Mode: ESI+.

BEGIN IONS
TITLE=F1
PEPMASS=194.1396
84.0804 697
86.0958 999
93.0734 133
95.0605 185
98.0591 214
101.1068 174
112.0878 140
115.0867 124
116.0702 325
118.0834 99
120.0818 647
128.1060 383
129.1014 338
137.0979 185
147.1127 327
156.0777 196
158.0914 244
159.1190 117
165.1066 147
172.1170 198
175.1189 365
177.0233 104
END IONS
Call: By mass alone: 115.0867 C5H11N2O+, 101.1068 C5H13N2+, 95.0605 C5H7N2+, 86.0958 C5H12N+. Candidate ion formulas, none certain: C9H16N5+ (score 0.24, explains 52%); C8H20NO4+ (score 0.22, explains 34%). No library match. RT = 39 s

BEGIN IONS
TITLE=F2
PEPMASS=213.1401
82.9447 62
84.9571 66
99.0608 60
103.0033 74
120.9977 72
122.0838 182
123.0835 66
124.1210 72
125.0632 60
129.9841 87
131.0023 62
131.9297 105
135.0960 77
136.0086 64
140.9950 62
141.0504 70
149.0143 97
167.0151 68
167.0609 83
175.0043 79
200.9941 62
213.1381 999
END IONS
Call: Best ion formula, uncertain: C14H17N2+. This spectrum alone may not be enough to confirm it. RT = 224 s

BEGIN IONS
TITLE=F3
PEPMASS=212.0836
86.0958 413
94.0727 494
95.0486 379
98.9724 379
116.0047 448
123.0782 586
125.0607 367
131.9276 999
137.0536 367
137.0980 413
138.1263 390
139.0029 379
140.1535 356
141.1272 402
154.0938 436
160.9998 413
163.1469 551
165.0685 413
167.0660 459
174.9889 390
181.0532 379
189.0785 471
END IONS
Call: By mass alone: 86.0958 C5H12N+. Formula: undetermined. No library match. RT = 315 s

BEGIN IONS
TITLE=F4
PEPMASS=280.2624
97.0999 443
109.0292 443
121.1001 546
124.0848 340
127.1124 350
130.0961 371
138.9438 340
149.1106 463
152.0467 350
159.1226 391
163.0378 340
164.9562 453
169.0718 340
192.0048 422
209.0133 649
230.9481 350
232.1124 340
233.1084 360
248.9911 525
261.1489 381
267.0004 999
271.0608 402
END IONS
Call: Best ion formula, uncertain: C18H34NO+. This scan alone may not settle the call. Some main peaks are unassigned, so the spectrum may be mixed. RT = 361 s

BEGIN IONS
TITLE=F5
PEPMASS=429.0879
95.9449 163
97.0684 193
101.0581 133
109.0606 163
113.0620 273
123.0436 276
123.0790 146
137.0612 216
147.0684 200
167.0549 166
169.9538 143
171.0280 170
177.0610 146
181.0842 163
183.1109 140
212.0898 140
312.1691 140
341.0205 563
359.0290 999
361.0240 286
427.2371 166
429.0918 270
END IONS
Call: Losses from the precursor: C5H8 to 361.0240. Formula: undetermined. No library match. RT = 400 s

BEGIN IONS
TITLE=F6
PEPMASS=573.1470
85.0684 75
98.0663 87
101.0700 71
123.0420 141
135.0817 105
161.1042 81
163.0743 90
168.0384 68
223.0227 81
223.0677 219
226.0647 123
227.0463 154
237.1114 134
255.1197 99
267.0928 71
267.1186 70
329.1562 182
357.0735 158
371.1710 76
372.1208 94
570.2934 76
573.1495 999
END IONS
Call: By mass alone: 135.0817 C9H11O+. Formula: undetermined. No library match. RT = 483 s

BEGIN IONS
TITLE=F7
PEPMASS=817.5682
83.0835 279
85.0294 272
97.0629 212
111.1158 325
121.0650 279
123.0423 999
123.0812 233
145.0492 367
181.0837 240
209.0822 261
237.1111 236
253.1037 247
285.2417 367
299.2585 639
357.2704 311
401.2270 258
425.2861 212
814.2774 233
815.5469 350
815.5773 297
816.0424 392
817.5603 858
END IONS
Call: By mass alone: 123.0812 C8H11O+, 85.0294 C4H5O2+. Formula: undetermined. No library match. RT = 514 s

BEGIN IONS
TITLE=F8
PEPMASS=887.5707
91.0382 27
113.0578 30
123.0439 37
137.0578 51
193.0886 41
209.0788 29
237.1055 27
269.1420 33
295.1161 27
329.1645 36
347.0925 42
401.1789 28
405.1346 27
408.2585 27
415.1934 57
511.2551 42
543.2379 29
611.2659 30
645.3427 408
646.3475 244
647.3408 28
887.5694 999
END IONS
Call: By mass alone: 91.0382 C3H7O3+. Formula: undetermined. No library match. RT = 517 s

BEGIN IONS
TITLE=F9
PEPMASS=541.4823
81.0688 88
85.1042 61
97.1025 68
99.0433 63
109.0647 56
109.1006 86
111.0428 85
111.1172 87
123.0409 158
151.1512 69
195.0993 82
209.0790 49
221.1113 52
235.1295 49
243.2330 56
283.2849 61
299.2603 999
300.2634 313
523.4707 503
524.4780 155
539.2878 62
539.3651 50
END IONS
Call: Composition C33H65O5+; not identified further. Likely class: Glycerolipids. Confidence 0.96. RT = 518 s.
Peak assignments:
- 523.4707 C33H63O4+ (loss of H2O)
- 299.2603 C18H35O3+
- 243.2330 C15H31O2+
- 111.1172 C8H15+
- 109.1006 C8H13+
- 109.0647 C7H9O+
- 99.0433 C5H7O2+

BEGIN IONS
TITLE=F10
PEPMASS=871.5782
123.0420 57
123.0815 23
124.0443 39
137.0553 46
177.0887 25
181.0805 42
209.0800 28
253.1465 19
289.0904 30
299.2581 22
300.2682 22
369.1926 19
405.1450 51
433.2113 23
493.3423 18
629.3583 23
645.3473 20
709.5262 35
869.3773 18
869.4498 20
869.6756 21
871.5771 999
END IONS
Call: Losses from the precursor: C6H10O5 to 709.5262. By mass alone: 123.0815 C8H11O+. Formula: undetermined. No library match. RT = 530 s

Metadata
Organism or sample type: Eggerthella lenta
Acquired on: maXis
Preparation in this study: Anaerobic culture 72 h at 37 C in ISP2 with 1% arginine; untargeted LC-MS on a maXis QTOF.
Run details: medium: ISP2 with 1% arginine; time: 72 h; method: maXis; strain: MR1n12; setting: anaerobic, 37 C
Dataset: UCSF E lenta cultures of 30 isolates
Accession: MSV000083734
